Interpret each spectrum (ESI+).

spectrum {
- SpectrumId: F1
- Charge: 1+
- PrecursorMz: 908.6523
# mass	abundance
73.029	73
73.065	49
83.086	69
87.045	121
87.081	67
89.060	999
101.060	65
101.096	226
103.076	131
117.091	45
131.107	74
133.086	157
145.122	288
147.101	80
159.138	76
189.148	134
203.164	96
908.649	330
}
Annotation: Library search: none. Formula: undetermined. Small ions: 133.086 C6H13O3+, 131.107 C7H15O2+, 103.076 C5H11O2+, 101.096 C6H13O+, 101.060 C5H9O2+, 89.060 C4H9O2+, 87.081 C5H11O+, 87.045 C4H7O2+, 83.086 C6H11+, 73.029 C3H5O2+. Often a marker: 133.086 (polyethylene glycol unit), 89.060 (polyethylene glycol unit); isomers are possible. tR 2.2 min.

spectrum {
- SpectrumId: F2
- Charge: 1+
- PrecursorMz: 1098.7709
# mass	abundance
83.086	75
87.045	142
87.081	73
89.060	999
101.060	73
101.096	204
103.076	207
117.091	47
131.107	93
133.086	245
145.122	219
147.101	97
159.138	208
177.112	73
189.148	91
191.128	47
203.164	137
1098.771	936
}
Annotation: Ion formula probably C53H112NO21+. tR 2.2 min.
Peak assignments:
m/z 83.086 C6H11+
m/z 87.045 C4H7O2+
m/z 87.081 C5H11O+
m/z 89.060 C4H9O2+
m/z 101.060 C5H9O2+
m/z 101.096 C6H13O+
m/z 103.076 C5H11O2+
m/z 117.091 C6H13O2+
m/z 131.107 C7H15O2+
m/z 133.086 C6H13O3+
m/z 145.122 C8H17O2+
m/z 147.101 C7H15O3+
m/z 159.138 C9H19O2+
m/z 177.112 C8H17O4+
m/z 189.148 C10H21O3+
m/z 191.128 C9H19O4+
m/z 203.164 C11H23O3+
m/z 1098.771 C53H112NO21+ precursor

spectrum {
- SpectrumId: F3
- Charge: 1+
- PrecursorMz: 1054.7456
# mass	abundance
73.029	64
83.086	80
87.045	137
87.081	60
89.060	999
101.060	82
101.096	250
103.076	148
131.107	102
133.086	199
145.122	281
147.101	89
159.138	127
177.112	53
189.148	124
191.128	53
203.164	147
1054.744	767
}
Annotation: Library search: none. Formula: undetermined. Small ions: 145.122 C8H17O2+, 133.086 C6H13O3+, 131.107 C7H15O2+, 103.076 C5H11O2+, 101.096 C6H13O+, 101.060 C5H9O2+, 89.060 C4H9O2+, 87.081 C5H11O+, 87.045 C4H7O2+, 83.086 C6H11+, 73.029 C3H5O2+. Often a marker: 133.086 (polyethylene glycol unit), 89.060 (polyethylene glycol unit); isomers are possible. tR 2.2 min.

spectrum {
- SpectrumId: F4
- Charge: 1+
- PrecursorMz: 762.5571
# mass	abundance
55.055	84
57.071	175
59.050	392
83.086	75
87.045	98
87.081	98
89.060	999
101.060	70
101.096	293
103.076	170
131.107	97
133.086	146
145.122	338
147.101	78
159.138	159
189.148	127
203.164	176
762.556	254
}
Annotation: Ion formula probably C37H80NO14+. Class: Organooxygen compounds. tR 2.2 min.
Peak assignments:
m/z 55.055 C4H7+
m/z 57.071 C4H9+
m/z 59.050 C3H7O+
m/z 83.086 C6H11+
m/z 87.045 C4H7O2+
m/z 87.081 C5H11O+
m/z 89.060 C4H9O2+
m/z 101.060 C5H9O2+
m/z 101.096 C6H13O+
m/z 103.076 C5H11O2+
m/z 131.107 C7H15O2+
m/z 133.086 C6H13O3+
m/z 145.122 C8H17O2+
m/z 147.101 C7H15O3+
m/z 159.138 C9H19O2+
m/z 189.148 C10H21O3+
m/z 203.164 C11H23O3+
m/z 762.556 C37H80NO14+ precursor

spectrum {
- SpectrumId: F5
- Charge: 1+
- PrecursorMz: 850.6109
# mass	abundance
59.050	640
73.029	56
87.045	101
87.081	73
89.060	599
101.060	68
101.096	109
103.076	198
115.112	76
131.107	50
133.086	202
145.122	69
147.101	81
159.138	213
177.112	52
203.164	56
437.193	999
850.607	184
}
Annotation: Ion formula probably C41H88NO16+. tR 2.2 min.
Peak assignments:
m/z 59.050 C3H7O+
m/z 73.029 C3H5O2+
m/z 87.045 C4H7O2+
m/z 87.081 C5H11O+
m/z 89.060 C4H9O2+
m/z 101.060 C5H9O2+
m/z 101.096 C6H13O+
m/z 103.076 C5H11O2+
m/z 115.112 C7H15O+
m/z 131.107 C7H15O2+
m/z 133.086 C6H13O3+
m/z 145.122 C8H17O2+
m/z 147.101 C7H15O3+
m/z 159.138 C9H19O2+
m/z 177.112 C8H17O4+
m/z 203.164 C11H23O3+
m/z 850.607 C41H88NO16+ precursor

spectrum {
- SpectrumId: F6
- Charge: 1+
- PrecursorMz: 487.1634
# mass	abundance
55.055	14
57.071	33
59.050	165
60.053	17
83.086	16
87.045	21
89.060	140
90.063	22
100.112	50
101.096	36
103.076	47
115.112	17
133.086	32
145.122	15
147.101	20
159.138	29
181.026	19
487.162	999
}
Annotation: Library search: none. Formula: undetermined. Small ions: 159.138 C9H19O2+, 115.112 C7H15O+, 103.076 C5H11O2+, 101.096 C6H13O+, 100.112 C6H14N+, 89.060 C4H9O2+, 87.045 C4H7O2+, 83.086 C6H11+. Often a marker: 89.060 (polyethylene glycol unit); isomers are possible. tR 2.3 min.

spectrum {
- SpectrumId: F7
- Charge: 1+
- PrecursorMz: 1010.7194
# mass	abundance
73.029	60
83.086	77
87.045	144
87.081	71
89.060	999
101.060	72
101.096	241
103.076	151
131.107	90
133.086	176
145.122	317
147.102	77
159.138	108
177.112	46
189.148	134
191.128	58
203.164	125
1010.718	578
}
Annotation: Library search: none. Formula: undetermined. Small ions: 147.102 C7H15O3+, 133.086 C6H13O3+, 131.107 C7H15O2+, 103.076 C5H11O2+, 101.096 C6H13O+, 101.060 C5H9O2+, 89.060 C4H9O2+, 87.081 C5H11O+, 87.045 C4H7O2+, 83.086 C6H11+, 73.029 C3H5O2+. Often a marker: 133.086 (polyethylene glycol unit), 89.060 (polyethylene glycol unit); isomers are possible. tR 2.3 min.

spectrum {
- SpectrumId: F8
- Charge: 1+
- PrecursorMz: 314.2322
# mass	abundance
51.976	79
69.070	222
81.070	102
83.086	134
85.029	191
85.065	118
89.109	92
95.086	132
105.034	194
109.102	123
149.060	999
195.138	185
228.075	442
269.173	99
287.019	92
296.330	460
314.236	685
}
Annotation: Ion formula probably C17H32NO4+. This scan alone may not settle the call. tR 2.3 min.
Peak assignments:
m/z 69.070 C5H9+
m/z 81.070 C6H9+
m/z 83.086 C6H11+
m/z 85.029 C4H5O2+
m/z 85.065 C5H9O+
m/z 95.086 C7H11+
m/z 105.034 C7H5O+
m/z 109.102 C8H13+
m/z 149.060 C9H9O2+
m/z 195.138 C12H19O2+
m/z 314.236 C17H32NO4+ precursor

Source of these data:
Species: Homo sapiens
Instrument: Q-Exactive MS
Study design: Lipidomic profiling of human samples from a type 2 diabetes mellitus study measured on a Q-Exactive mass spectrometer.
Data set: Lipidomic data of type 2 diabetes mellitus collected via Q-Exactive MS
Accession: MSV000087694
